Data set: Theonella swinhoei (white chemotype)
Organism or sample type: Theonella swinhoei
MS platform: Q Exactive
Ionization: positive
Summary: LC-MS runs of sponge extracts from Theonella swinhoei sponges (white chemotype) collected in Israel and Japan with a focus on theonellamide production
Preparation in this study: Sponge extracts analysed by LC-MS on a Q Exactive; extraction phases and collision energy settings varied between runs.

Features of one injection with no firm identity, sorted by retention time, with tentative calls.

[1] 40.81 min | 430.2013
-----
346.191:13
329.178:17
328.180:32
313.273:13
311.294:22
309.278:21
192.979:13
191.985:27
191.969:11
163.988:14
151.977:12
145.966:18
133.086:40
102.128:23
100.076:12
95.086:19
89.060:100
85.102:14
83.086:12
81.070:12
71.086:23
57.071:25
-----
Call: Fragments with one fitting formula: 102.128 C6H16N+, 100.076 C5H10NO+, 95.086 C7H11+, 89.060 C4H9O2+, 85.102 C6H13+, 83.086 C6H11+, 81.070 C6H9+, 71.086 C5H11+, 57.071 C4H9+. Commonly read as 89.060 (polyethylene glycol unit), though other structures fit.

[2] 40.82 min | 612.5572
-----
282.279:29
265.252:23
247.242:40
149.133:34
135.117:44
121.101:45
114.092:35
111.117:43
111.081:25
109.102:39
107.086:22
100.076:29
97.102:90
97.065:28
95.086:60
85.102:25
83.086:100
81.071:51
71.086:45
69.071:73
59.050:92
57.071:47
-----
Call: Fragments with one fitting formula: 149.133 C11H17+, 135.117 C10H15+, 121.101 C9H13+, 114.092 C6H12NO+, 111.117 C8H15+, 111.081 C7H11O+, 109.102 C8H13+, 107.086 C8H11+, 100.076 C5H10NO+, 97.102 C7H13+, 97.065 C6H9O+, 95.086 C7H11+, 85.102 C6H13+, 83.086 C6H11+, 81.071 C6H9+, 71.086 C5H11+, 69.071 C5H9+, 59.050 C3H7O+, 57.071 C4H9+.

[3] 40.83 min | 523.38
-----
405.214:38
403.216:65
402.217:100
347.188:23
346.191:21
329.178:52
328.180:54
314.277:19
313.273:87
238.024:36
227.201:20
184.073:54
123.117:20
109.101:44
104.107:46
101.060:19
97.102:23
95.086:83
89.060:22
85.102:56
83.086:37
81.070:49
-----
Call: Fragments with one fitting formula: 123.117 C9H15+, 109.101 C8H13+, 104.107 C5H14NO+, 101.060 C5H9O2+, 97.102 C7H13+, 95.086 C7H11+, 89.060 C4H9O2+, 85.102 C6H13+, 83.086 C6H11+, 81.070 C6H9+. Commonly read as 104.107 (choline), 89.060 (polyethylene glycol unit), though other structures fit.

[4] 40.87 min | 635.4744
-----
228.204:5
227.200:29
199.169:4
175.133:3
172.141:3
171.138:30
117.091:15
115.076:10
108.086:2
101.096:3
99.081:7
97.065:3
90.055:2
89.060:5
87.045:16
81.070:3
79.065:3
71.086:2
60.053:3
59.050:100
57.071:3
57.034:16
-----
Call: Fragments with one fitting formula: 117.091 C6H13O2+, 115.076 C6H11O2+, 99.081 C6H11O+, 87.045 C4H7O2+, 59.050 C3H7O+, 57.034 C3H5O+.

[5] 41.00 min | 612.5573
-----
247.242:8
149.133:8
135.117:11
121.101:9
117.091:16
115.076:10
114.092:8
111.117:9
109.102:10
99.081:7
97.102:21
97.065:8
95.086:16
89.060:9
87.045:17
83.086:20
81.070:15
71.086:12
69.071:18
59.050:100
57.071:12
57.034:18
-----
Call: Fragments with one fitting formula: 149.133 C11H17+, 135.117 C10H15+, 121.101 C9H13+, 117.091 C6H13O2+, 115.076 C6H11O2+, 114.092 C6H12NO+, 111.117 C8H15+, 109.102 C8H13+, 99.081 C6H11O+, 97.102 C7H13+, 97.065 C6H9O+, 95.086 C7H11+, 89.060 C4H9O2+, 87.045 C4H7O2+, 83.086 C6H11+, 81.070 C6H9+, 71.086 C5H11+, 69.071 C5H9+, 59.050 C3H7O+, 57.071 C4H9+, 57.034 C3H5O+.

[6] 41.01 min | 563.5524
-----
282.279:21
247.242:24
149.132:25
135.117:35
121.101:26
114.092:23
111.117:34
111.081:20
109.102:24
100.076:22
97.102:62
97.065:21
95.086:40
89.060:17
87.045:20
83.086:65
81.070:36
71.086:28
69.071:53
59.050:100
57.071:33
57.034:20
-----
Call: Fragments with one fitting formula: 149.132 C11H17+, 135.117 C10H15+, 121.101 C9H13+, 114.092 C6H12NO+, 111.117 C8H15+, 111.081 C7H11O+, 109.102 C8H13+, 100.076 C5H10NO+, 97.102 C7H13+, 97.065 C6H9O+, 95.086 C7H11+, 89.060 C4H9O2+, 87.045 C4H7O2+, 83.086 C6H11+, 81.070 C6H9+, 71.086 C5H11+, 69.071 C5H9+, 59.050 C3H7O+, 57.071 C4H9+, 57.034 C3H5O+. Commonly read as 89.060 (polyethylene glycol unit), though other structures fit.

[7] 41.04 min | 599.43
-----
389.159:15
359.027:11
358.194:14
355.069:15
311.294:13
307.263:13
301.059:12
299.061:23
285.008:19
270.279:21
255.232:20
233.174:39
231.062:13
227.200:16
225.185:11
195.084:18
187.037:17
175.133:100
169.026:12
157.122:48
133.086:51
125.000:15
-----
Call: Not annotated.

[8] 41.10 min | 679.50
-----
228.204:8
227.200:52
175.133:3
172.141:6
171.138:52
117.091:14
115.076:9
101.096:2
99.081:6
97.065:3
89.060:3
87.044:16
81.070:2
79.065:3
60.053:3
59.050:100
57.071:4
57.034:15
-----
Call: Fragments with one fitting formula: 99.081 C6H11O+, 87.044 C4H7O2+, 59.050 C3H7O+, 57.034 C3H5O+.
